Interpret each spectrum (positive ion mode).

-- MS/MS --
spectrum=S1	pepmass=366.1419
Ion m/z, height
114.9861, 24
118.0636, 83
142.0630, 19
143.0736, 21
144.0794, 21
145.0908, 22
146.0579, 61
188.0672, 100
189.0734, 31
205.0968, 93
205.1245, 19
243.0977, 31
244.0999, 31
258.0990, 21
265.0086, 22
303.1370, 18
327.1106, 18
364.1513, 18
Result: Best ion formula, uncertain: C20H20N3O4+. A better scan would help confirm this. (p = 0.62). It comes off at 1.3 min.
Peak assignments: 118.0636 = C8H8N+; 142.0630 = C10H8N+; 144.0794 = C10H10N+; 146.0579 = C9H8NO+; 188.0672 = C6H10N3O4+ loss of C14H10; 205.0968 = C11H13N2O2+ loss of C9H7NO2; 243.0977 = C15H15O3+ loss of C5H5N3O; 258.0990 = C17H12N3+ loss of C3H8O4
Possible structures for C20H19N3O4 [M+H]+ (probability): CC(=O)c1ccc(NC(=O)NC(Cc2c[nH]c3ccccc23)C(=O)O)cc1 25%; none of these 75%

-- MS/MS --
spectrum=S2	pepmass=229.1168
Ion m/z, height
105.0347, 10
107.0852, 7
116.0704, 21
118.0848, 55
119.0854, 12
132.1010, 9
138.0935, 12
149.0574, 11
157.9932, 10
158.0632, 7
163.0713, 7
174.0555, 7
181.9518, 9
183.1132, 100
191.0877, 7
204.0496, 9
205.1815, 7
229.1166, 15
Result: C10H17N2O4+; most likely C10H16N2O4 as [M+H]+. No structure assigned. Class: Carboxylic acids and derivatives. A better scan would help confirm this. (p = 0.82). It comes off at 1.4 min.
Peak assignments: 105.0347 = C7H5O+ loss of C3H12N2O3; 107.0852 = C8H11+ loss of C2H6N2O4; 116.0704 = C5H10NO2+ loss of C5H7NO2; 118.0848 = C5H12NO2+ loss of C5H5NO2; 132.1010 = C6H14NO2+ loss of C4H3NO2; 149.0574 = C9H9O2+ loss of CH8N2O2; 163.0713 = C5H11N2O4+ loss of C5H6; 183.1132 = C9H15N2O2+ loss of CH2O2; 229.1166 = C10H17N2O4+ (precursor)
Possible structures for C10H16N2O4 [M+H]+ (probability): Pyroglutamylvaline, CC(C)C(NC(=O)C1CCC(=O)N1)C(=O)O 26%; 3-(3,6-dioxo-5-propan-2-ylpiperazin-2-yl)propanoic acid, CC(C)C1NC(=O)C(CCC(=O)O)NC1=O 9%; none of these 65%

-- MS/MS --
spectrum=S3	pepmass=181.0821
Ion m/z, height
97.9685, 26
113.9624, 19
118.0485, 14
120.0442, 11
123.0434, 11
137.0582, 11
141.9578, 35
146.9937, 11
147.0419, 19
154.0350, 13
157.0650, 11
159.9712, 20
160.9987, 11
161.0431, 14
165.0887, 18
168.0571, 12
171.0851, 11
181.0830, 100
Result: Best ion formula, uncertain: C8H14NaO3+. This ion alone may not settle the call. Much of the strong signal is not assigned to this ion. It comes off at 1.5 min.

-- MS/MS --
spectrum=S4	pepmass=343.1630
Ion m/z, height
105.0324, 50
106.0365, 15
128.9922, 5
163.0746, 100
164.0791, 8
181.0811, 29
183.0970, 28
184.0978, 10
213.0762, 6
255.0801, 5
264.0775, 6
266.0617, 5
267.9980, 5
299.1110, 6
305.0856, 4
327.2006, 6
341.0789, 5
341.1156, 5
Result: Best ion formula, uncertain: C19H23N2O4+. A better scan would help confirm this. (p = 0.68). It comes off at 1.5 min.
Peak assignments: 105.0324 = C7H5O+; 128.9922 = C3HN2O4+; 163.0746 = C10H11O2+ loss of C9H12N2O2

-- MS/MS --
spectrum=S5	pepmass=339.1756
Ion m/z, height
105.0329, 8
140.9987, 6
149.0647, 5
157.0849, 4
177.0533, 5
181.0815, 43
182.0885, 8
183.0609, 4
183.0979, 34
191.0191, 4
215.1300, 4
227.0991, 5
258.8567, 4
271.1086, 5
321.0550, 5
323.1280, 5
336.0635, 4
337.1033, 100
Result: Best ion formula, uncertain: C16H28NaO6+. It comes off at 1.5 min.

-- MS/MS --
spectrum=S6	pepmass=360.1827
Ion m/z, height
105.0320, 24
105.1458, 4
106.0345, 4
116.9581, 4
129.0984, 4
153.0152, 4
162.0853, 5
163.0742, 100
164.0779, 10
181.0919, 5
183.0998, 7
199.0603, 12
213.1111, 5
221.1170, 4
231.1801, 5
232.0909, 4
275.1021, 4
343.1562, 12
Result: Best ion formula, uncertain: C20H26NO5+. (p = 0.83). It comes off at 1.6 min.
Peak assignments: 105.0320 = C7H5O+; 163.0742 = C10H11O2+ loss of C10H15NO3; 183.0998 = C10H15O3+ loss of C10H11NO2; 199.0603 = C9H11O5+ loss of C11H15N; 213.1111 = C11H17O4+ loss of C9H9NO; 221.1170 = C13H17O3+ loss of C7H9NO2; 275.1021 = C19H15O2+ loss of CH11NO3; 343.1562 = C20H23O5+ loss of NH3

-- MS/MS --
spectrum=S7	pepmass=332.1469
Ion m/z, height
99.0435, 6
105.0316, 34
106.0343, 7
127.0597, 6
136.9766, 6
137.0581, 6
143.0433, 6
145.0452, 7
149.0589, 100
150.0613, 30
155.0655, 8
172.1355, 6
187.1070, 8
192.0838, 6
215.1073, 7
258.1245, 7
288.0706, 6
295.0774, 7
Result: [M+NH4]+ of C18H18O5, probably Diethylene glycol dibenzoate, O=C(OCCOCCOC(=O)c1ccccc1)c1ccccc1. Class: Benzene and substituted derivatives. A better scan would help confirm this. (p = 0.87). It comes off at 1.8 min.
Peak assignments: 99.0435 = C5H7O2+; 105.0316 = C7H5O+ benzoyl; 137.0581 = C8H9O2+ (piece *COC(=O)c1ccccc1); 149.0589 = C9H9O2+ (piece *CCOC(=O)c1ccccc1); 192.0838 = C7H14NO5+ loss of C11H8; 215.1073 = C14H15O2+ loss of C4H7NO3
Possible structures for C18H18O5 [M+NH4]+ (probability): Diethylene glycol dibenzoate, O=C(OCCOCCOC(=O)c1ccccc1)c1ccccc1 87%; none of these 13%

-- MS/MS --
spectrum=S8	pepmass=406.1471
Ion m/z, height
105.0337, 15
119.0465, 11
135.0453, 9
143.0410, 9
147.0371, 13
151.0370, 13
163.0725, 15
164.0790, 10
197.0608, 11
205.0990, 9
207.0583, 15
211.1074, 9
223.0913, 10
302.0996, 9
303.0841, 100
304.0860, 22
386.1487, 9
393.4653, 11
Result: Best ion formula, uncertain: C20H24NO8+. A better scan would help confirm this. (p = 0.84). It comes off at 2.0 min.
Peak assignments: 105.0337 = C7H5O+; 151.0370 = C8H7O3+; 163.0725 = C10H11O2+; 197.0608 = C13H9O2+; 205.0990 = C16H13+; 302.0996 = C16H16NO5+ loss of C4H8O3; 303.0841 = C16H15O6+ loss of C4H9NO2

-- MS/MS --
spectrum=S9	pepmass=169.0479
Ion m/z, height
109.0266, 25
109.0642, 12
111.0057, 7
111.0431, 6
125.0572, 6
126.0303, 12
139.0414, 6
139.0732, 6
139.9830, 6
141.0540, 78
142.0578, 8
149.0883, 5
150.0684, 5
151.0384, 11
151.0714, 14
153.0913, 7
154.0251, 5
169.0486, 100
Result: Best ion formula, uncertain: C8H9O4+. (p = 0.86). It comes off at 2.0 min.
Peak assignments: 109.0266 = C6H5O2+ loss of C2H4O2; 111.0057 = C5H3O3+ loss of C3H6O; 111.0431 = C6H7O2+ loss of C2H2O2; 125.0572 = C7H9O2+ loss of CO2; 141.0540 = C7H9O3+ loss of CO; 151.0384 = C8H7O3+ loss of H2O; 169.0486 = C8H9O4+ (precursor)

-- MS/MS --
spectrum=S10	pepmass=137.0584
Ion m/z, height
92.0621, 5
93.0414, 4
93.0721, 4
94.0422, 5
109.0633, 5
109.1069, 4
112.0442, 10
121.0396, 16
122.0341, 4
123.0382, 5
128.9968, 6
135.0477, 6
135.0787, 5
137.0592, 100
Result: Best ion formula, uncertain: C8H9O2+. A better scan would help confirm this. It comes off at 2.1 min.

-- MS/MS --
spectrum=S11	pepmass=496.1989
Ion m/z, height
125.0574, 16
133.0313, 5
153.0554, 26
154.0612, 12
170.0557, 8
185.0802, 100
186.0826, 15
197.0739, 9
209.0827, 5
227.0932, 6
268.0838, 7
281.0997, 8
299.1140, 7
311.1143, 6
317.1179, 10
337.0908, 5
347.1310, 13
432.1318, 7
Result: C20H34NO13+; most likely C20H30O13 as [M+NH4]+. No structure assigned. (p = 0.83). It comes off at 2.2 min.
Peak assignments: 125.0574 = C7H9O2+; 153.0554 = C8H9O3+; 185.0802 = C9H13O4+; 317.1179 = C14H21O8+ loss of C6H13NO5; 347.1310 = C15H23O9+ loss of C5H11NO4

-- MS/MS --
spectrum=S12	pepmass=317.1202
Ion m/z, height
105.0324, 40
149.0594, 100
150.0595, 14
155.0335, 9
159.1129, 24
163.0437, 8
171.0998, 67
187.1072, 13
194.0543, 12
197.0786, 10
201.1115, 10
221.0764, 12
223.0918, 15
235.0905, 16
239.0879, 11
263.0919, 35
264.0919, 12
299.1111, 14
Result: C14H21O8+; most likely C14H20O8 as [M+H]+. No structure assigned. A better scan would help confirm this. (p = 0.79). It comes off at 2.2 min.
Peak assignments: 105.0324 = C7H5O+; 149.0594 = C9H9O2+ loss of C5H12O6; 155.0335 = C7H7O4+ loss of C7H14O4; 171.0998 = C9H15O3+ loss of C5H6O5; 197.0786 = C10H13O4+ loss of C4H8O4; 201.1115 = C10H17O4+ loss of C4H4O4; 239.0879 = C12H15O5+ loss of C2H6O3; 263.0919 = C14H15O5+ loss of 3 H2O; 299.1111 = C14H19O7+ loss of H2O

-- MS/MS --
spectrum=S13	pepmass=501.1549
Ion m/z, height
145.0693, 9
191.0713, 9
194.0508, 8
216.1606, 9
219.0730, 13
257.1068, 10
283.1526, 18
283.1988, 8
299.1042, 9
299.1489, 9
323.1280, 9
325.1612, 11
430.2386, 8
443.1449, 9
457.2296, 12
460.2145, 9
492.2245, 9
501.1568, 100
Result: Best ion formula, uncertain: C20H30NaO13+. This ion alone may not settle the call. It comes off at 2.2 min.

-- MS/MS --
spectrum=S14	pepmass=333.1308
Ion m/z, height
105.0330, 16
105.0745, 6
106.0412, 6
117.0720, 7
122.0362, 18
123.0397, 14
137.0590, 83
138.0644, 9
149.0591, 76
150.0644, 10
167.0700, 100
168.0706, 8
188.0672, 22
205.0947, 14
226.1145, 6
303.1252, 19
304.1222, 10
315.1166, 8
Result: Best ion formula, uncertain: C18H21O6+. (p = 0.59). It comes off at 2.2 min.
Peak assignments: 105.0330 = C7H5O+; 137.0590 = C8H9O2+ loss of C10H12O4; 149.0591 = C9H9O2+ loss of C9H12O4; 167.0700 = C9H11O3+ loss of C9H10O3

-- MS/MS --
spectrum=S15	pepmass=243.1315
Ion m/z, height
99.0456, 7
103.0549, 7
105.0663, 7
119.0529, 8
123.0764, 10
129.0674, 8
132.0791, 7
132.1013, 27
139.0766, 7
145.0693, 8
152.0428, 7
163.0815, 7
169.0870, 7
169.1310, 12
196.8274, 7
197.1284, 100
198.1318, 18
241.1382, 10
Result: C11H19N2O4+; most likely C11H18N2O4 as [M+H]+. No structure assigned. A better scan would help confirm this. (p = 0.71). It comes off at 2.2 min.
Peak assignments: 103.0549 = C8H7+ loss of C3H12N2O4; 105.0663 = C3H9N2O2+ loss of C8H10O2; 123.0764 = C3H11N2O3+ loss of C8H8O; 129.0674 = C10H9+ loss of CH10N2O4; 132.0791 = C9H10N+ loss of C2H9NO4; 132.1013 = C6H14NO2+ loss of C5H5NO2; 169.1310 = C9H17N2O+ loss of C2H2O3; 197.1284 = C10H17N2O2+ loss of CH2O2
Possible structures for C11H18N2O4 [M+H]+ (probability): Pyroglutamylleucine, CC(C)CC(NC(=O)C1CCC(=O)N1)C(=O)O 31%; PyroglutamylIsoleucine, CCC(C)C(NC(=O)C1CCC(=O)N1)C(=O)O 21%; none of these 48%

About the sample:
Sample origin: Homo sapiens
MS platform: maXis
Material: skin swab
Project: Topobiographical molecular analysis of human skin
